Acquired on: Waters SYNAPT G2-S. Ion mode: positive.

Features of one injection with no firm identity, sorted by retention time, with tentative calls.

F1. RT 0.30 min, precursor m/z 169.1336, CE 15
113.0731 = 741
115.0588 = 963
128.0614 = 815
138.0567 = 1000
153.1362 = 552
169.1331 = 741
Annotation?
Ion formula probably C9H17N2O+. This scan alone may not settle the call. Some main peaks are unassigned, so the spectrum may be mixed.

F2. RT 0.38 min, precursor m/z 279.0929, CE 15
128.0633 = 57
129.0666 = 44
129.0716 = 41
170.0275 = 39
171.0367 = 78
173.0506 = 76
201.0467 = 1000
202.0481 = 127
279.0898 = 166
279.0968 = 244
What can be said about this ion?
[M+H]+ of C18H15OP; best candidate, uncertain: Triphenylphosphine oxide, O=P(c1ccccc1)(c1ccccc1)c1ccccc1. Class: Benzene and substituted derivatives. This scan alone may not settle the call. Confidence 0.70.
Peak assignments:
- 279.0968 C18H16OP+ (precursor)
- 201.0467 C12H10OP+ (C6H6 lost)
Structure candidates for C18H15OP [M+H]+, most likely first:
- Triphenylphosphine oxide, O=P(c1ccccc1)(c1ccccc1)c1ccccc1 (0.70)
- none of these (0.30)

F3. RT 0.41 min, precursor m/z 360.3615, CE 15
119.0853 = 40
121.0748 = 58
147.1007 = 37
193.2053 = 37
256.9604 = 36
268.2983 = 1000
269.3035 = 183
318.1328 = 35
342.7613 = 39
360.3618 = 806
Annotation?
The ion is C25H46N+.

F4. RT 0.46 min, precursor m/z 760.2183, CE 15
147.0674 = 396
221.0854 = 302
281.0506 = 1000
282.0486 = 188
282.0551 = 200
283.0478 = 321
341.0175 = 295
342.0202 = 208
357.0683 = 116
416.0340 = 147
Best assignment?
Reads as siloxane background ion. Confidence 0.95.

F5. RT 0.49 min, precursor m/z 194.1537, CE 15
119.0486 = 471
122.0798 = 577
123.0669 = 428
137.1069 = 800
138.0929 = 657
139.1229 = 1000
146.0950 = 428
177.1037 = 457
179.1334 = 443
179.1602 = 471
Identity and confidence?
Ion formula probably C12H20NO+. This scan alone may not settle the call. Some main peaks are unassigned, so the spectrum may be mixed.

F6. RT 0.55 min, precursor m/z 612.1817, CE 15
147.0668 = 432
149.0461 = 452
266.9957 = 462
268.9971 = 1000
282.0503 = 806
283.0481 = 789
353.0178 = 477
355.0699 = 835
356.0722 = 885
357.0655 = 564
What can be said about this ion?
Reads as siloxane background ion. This scan alone may not settle the call. Confidence 0.93.

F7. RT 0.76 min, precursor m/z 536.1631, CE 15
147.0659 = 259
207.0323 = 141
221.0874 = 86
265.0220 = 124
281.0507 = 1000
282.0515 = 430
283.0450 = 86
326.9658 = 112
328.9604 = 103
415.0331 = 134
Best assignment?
Reads as siloxane background ion. Confidence 0.95.

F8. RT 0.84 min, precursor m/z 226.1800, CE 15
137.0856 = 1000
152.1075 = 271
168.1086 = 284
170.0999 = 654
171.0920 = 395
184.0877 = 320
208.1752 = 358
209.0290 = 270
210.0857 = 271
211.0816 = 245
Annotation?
Ion formula probably C13H24NO2+. Some main peaks are unassigned, so the spectrum may be mixed.

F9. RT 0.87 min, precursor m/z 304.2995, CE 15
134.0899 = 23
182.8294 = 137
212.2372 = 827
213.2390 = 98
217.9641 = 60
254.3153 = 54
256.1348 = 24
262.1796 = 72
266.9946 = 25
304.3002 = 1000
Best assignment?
[M]+ of C21H38N; a weak lead is Benzododecinium, CCCCCCCCCCCC[N+](C)(C)Cc1ccccc1 or something close to it. Class: Benzene and substituted derivatives. Confidence 0.68.
Peak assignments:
- 304.3002 C21H38N+ (precursor)
- 212.2372 C14H30N+ (C7H8 lost)
Structure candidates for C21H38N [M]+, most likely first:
- Benzododecinium, CCCCCCCCCCCC[N+](C)(C)Cc1ccccc1 (0.35)
- none of these (0.65)

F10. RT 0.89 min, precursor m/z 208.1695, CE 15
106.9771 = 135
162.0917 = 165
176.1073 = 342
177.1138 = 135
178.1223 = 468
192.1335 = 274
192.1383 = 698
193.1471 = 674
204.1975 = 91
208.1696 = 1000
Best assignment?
Ion formula probably C13H22NO+. This ion alone may not settle the call. Confidence 0.66.
Peak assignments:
- 208.1696 C13H22NO+ (precursor)
- 193.1471 C12H19NO+•
- 192.1383 C12H18NO+ (CH4 lost)
- 178.1223 C11H16NO+ (C2H6 lost)

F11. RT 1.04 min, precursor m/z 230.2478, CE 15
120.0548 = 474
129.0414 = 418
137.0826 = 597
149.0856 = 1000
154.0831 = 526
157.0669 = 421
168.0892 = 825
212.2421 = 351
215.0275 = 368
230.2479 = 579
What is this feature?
No formula scored well. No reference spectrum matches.

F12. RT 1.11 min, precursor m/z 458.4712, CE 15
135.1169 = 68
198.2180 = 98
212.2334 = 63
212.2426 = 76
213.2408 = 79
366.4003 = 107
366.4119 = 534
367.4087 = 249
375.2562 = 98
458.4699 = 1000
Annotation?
Losses from the precursor: C3H9NO2 to 367.4087. Small ions: 135.1169 C10H15+. No formula scored well. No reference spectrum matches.

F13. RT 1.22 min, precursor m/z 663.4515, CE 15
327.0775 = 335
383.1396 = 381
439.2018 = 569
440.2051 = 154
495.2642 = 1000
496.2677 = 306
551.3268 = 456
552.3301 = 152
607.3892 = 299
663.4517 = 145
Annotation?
The ion is C42H64O4P+. This scan alone may not settle the call.

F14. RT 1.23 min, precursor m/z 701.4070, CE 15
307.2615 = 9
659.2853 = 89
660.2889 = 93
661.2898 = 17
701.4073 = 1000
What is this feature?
The ion is C42H63KO4P+. This ion alone may not settle the call.

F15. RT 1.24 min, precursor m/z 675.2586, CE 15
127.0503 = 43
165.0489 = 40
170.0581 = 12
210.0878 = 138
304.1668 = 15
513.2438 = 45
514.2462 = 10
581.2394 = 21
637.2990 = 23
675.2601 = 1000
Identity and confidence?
Small ions: 127.0503 C5H7N2O2+. Ranked ion formulas (unconfirmed): C33H37FN8O5P+ 0.36. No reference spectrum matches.
